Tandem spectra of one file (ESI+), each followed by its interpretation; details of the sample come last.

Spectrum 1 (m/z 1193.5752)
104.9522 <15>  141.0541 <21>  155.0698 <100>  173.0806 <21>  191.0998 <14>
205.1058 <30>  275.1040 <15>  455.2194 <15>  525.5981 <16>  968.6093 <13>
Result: No confident formula. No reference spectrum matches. Retention time: 4.3 min.

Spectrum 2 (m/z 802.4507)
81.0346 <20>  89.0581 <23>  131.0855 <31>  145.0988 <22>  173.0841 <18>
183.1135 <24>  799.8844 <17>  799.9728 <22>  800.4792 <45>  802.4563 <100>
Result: Small ions: 131.0855 C10H11+. No confident formula. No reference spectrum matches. Retention time: 3.8 min.

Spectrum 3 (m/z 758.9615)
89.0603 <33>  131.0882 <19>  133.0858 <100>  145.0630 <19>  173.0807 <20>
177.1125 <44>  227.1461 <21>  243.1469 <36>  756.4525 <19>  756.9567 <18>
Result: Small ions: 89.0603 C4H9O2+. Often a marker: 89.0603 (polyethylene glycol unit); isomers are possible. No confident formula. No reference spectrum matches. Retention time: 3.8 min.

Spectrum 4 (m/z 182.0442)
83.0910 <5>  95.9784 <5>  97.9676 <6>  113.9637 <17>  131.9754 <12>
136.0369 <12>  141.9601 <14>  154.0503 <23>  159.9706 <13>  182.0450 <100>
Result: Ion C8H8NO4+, likely [M+H]+ of C8H7NO4; structure open. Retention time: 0.6 min.

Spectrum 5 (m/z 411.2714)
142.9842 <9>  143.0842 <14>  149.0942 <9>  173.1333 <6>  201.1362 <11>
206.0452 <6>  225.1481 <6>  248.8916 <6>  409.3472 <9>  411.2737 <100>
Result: No confident formula. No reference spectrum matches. Retention time: 7.5 min.

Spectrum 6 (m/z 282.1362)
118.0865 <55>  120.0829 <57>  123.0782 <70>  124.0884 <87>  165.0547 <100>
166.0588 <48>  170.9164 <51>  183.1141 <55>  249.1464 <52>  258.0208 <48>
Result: Neutral losses: C6H10O5 to 120.0829. Small ions: 118.0865 C5H12NO2+. No confident formula. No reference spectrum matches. Retention time: 1.9 min.

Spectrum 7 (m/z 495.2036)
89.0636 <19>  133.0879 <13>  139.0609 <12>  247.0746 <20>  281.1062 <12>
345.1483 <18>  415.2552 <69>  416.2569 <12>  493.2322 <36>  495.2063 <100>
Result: No confident formula. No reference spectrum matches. Retention time: 2.4 min.

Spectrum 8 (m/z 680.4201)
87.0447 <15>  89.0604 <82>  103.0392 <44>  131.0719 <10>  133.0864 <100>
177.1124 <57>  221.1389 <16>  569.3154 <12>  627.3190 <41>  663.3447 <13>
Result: Small ions: 133.0864 C6H13O3+, 103.0392 C4H7O3+, 89.0604 C4H9O2+, 87.0447 C4H7O2+. Often a marker: 133.0864 (polyethylene glycol unit), 89.0604 (polyethylene glycol unit); isomers are possible. Tentative formulas, best first: C33H62NO13+ (83% of fragment height). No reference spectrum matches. Retention time: 3.1 min.

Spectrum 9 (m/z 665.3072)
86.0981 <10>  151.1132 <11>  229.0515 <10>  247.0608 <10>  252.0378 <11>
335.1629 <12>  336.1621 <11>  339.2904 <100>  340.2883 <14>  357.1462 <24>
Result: No confident formula. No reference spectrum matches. Retention time: 5.2 min.

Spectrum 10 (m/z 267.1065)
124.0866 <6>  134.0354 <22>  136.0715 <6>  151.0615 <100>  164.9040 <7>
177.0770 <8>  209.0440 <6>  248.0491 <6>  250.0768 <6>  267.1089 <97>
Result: Tentative formulas, best first: C9H16N4NaO4+ (56% of fragment height). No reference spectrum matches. Retention time: 0.9 min.

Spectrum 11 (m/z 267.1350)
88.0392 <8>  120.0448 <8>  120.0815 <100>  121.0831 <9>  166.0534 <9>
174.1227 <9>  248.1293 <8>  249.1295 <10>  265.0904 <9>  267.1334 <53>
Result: Ion C13H19N2O4+, likely [M+H]+ of C13H18N2O4; structure open. This scan alone may not settle the call. Retention time: 0.7 min.
Fragment ions: m/z 267.1334 precursor; m/z 120.0815 C8H10N+; m/z 120.0448 C7H6NO+; m/z 88.0392 C3H6NO2+

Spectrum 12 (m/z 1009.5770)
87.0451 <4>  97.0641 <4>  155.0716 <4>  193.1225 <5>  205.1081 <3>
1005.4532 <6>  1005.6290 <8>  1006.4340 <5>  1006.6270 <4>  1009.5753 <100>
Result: Ion formula probably C44H90NaO23+. This ion alone may not settle the call. Retention time: 3.4 min.

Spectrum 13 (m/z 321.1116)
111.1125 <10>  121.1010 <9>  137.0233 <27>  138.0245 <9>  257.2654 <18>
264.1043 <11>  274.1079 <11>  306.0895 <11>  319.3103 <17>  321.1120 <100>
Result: Ion C20H17O4+, likely [M+H]+ of C20H16O4; structure open. Retention time: 5.1 min.

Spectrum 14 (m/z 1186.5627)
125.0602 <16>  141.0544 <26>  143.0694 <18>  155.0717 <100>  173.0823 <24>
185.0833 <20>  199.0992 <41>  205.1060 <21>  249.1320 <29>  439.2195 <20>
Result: Small ions: 125.0602 C7H9O2+. No confident formula. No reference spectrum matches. Retention time: 4.2 min.

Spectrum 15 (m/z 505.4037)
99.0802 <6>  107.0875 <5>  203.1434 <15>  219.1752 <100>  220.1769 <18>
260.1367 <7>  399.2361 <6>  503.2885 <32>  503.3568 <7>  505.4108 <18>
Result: Ion formula probably C35H53O2+. Retention time: 9.1 min.
Fragment ions: m/z 219.1752 C15H23O+; m/z 203.1434 C14H19O+; m/z 99.0802 C6H11O+

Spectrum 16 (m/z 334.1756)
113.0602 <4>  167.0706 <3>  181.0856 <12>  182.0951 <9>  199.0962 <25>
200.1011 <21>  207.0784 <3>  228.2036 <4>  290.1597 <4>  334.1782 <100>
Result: Small ions: 113.0602 C6H9O2+. No confident formula. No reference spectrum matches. Retention time: 2.4 min.

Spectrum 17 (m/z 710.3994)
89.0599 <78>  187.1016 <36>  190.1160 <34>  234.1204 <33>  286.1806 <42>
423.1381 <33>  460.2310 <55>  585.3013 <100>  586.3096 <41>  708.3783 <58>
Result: Small ions: 89.0599 C4H9O2+. Often a marker: 89.0599 (polyethylene glycol unit); isomers are possible. No confident formula. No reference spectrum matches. Retention time: 4.2 min.

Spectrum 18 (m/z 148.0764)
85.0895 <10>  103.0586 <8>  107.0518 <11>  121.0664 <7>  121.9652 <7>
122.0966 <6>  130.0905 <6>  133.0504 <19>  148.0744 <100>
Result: Ion formula probably C9H10NO+. This scan alone may not settle the call. Retention time: 1.4 min.

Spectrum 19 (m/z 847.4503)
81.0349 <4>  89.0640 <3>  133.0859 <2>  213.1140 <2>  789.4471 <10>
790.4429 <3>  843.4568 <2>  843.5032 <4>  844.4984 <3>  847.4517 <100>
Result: Small ions: 133.0859 C6H13O3+. Often a marker: 133.0859 (polyethylene glycol unit); isomers are possible. No confident formula. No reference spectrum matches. Retention time: 3.3 min.

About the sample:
Source: Homo sapiens
Mass spectrometer: maXis
Study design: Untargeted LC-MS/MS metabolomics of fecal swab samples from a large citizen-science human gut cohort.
Material: feces
Extract: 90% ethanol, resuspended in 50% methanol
Clinical group: healthy
Study: AmericanGut3K dataset
MassIVE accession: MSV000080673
